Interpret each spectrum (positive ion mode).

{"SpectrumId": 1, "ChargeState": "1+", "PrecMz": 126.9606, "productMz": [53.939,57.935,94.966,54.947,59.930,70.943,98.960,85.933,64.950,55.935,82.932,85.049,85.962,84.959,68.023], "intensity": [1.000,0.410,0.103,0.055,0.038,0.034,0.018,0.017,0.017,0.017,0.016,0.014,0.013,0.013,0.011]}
Reads as inorganic or metal-containing ion.

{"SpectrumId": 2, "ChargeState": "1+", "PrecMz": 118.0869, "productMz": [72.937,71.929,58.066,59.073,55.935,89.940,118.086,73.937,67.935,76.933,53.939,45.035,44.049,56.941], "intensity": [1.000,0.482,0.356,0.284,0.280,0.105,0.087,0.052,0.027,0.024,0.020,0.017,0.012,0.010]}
Best ion formula, uncertain: C5H12NO2+. Some main peaks are unassigned, so the spectrum may be mixed.

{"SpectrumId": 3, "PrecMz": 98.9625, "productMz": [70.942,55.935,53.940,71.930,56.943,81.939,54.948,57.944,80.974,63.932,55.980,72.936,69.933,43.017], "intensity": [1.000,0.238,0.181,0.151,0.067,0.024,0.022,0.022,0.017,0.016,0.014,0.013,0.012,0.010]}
Reads as inorganic or metal-containing ion.

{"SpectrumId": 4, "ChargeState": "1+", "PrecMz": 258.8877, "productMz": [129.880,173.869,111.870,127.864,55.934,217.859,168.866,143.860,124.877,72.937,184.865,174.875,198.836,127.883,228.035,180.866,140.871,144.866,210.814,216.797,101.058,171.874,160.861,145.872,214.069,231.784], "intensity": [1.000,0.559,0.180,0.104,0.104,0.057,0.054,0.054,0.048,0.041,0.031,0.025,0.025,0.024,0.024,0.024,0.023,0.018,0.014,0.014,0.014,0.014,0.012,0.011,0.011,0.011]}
Reads as inorganic or metal-containing ion.

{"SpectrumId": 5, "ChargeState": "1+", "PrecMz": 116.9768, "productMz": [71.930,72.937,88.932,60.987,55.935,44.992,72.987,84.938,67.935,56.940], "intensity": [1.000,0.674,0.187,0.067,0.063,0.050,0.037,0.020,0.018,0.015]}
Reads as inorganic or metal-containing ion.

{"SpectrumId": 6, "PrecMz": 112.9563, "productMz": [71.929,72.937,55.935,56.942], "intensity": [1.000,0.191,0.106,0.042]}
Reads as inorganic or metal-containing ion.

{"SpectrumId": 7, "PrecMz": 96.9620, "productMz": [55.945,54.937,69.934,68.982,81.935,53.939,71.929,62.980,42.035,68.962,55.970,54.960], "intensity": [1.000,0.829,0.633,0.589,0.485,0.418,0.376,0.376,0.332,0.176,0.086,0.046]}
Reads as inorganic or metal-containing ion.

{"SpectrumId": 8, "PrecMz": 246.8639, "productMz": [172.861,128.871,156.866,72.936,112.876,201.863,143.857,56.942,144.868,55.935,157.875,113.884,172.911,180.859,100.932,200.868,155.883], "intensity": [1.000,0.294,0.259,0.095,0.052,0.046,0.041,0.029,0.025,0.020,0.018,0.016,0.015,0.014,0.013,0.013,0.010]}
Reads as inorganic or metal-containing ion.

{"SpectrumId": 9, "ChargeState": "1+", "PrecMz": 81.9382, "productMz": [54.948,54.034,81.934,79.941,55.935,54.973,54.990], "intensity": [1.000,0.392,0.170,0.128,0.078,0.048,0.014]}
Reads as inorganic or metal-containing ion. A better scan would help confirm this.

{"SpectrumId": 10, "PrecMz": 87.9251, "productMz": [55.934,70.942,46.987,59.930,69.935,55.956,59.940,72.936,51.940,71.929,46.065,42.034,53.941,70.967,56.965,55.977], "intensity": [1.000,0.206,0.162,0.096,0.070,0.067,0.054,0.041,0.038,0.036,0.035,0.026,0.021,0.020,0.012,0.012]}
Reads as inorganic or metal-containing ion.

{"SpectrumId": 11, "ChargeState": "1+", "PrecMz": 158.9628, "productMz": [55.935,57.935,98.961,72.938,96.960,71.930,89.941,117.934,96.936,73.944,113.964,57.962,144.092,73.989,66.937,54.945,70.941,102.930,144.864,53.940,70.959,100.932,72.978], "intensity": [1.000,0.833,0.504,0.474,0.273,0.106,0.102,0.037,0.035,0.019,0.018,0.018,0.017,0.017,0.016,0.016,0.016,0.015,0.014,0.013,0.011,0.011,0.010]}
Reads as inorganic or metal-containing ion.

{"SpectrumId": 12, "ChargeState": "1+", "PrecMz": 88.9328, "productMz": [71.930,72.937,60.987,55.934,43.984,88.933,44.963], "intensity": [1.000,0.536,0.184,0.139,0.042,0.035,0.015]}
Reads as inorganic or metal-containing ion.

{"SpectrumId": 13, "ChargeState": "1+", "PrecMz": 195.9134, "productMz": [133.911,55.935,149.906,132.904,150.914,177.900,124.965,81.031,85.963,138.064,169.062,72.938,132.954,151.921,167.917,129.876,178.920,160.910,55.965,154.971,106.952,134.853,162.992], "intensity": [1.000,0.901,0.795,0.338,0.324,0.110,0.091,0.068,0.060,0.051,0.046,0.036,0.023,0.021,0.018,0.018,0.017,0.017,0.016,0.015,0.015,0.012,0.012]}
Reads as inorganic or metal-containing ion.

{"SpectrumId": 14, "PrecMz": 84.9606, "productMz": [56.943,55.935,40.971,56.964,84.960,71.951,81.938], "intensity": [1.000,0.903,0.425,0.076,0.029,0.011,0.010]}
Reads as inorganic or metal-containing ion.

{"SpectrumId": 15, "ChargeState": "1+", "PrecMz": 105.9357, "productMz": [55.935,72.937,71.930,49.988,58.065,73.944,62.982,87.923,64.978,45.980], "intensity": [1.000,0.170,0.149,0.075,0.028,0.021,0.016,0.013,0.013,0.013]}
Reads as inorganic or metal-containing ion.

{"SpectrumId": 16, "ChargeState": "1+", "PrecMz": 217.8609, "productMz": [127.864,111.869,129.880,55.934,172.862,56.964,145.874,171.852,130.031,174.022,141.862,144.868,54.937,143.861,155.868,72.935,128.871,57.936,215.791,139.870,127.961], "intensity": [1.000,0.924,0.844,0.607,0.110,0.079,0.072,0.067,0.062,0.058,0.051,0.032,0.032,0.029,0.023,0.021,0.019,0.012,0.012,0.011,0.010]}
Reads as inorganic or metal-containing ion.

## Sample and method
Organism or sample type: Homo sapiens
Acquired on: 6545 Q-TOF LC/MS
Dose: 25 uL injection
Dataset: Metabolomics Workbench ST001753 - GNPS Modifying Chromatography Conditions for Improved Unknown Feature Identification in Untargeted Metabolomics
